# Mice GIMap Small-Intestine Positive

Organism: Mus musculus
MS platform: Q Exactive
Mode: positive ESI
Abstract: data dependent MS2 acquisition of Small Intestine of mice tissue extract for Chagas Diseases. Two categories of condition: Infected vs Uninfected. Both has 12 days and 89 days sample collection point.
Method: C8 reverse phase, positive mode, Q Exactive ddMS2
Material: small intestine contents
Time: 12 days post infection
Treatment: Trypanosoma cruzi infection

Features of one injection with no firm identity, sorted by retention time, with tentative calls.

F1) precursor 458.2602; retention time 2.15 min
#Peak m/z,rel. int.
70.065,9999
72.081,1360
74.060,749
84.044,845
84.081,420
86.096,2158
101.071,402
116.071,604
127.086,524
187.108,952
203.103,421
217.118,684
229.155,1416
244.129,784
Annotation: Tentative composition C20H36N5O7+. Estimated probability 0.89.
Peaks:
- m/z 70.065 C4H8N+
- m/z 72.081 C4H10N+
- m/z 74.060 C3H8NO+
- m/z 84.044 C4H6NO+
- m/z 84.081 C5H10N+
- m/z 86.096 C5H12N+
- m/z 101.071 C4H9N2O+
- m/z 116.071 C5H10NO2+
- m/z 127.086 C6H11N2O+
- m/z 187.108 C8H15N2O3+
- m/z 203.103 C8H15N2O4+
- m/z 217.118 C9H17N2O4+
- m/z 229.155 C11H21N2O3+
- m/z 244.129 C10H18N3O4+

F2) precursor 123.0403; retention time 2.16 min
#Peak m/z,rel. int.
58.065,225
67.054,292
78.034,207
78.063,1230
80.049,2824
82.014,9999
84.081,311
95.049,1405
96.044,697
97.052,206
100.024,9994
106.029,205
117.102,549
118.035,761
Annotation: Reads as magnesium adduct ion (MgC4H7N2O+). Estimated probability 0.75.

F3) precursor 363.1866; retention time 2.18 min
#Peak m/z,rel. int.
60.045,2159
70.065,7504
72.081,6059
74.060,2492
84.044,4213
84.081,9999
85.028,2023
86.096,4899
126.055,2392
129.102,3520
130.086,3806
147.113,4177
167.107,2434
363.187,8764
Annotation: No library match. Candidate ion formulas, none certain: C14H27N4O7+ (score 0.09, explains 100%). Fragments with one fitting formula: 147.113 C6H15N2O2+, 130.086 C6H12NO2+, 129.102 C6H13N2O+, 126.055 C6H8NO2+, 86.096 C5H12N+, 85.028 C4H5O2+, 84.081 C5H10N+, 84.044 C4H6NO+, 74.060 C3H8NO+, 72.081 C4H10N+, 70.065 C4H8N+, 60.045 C2H6NO+.
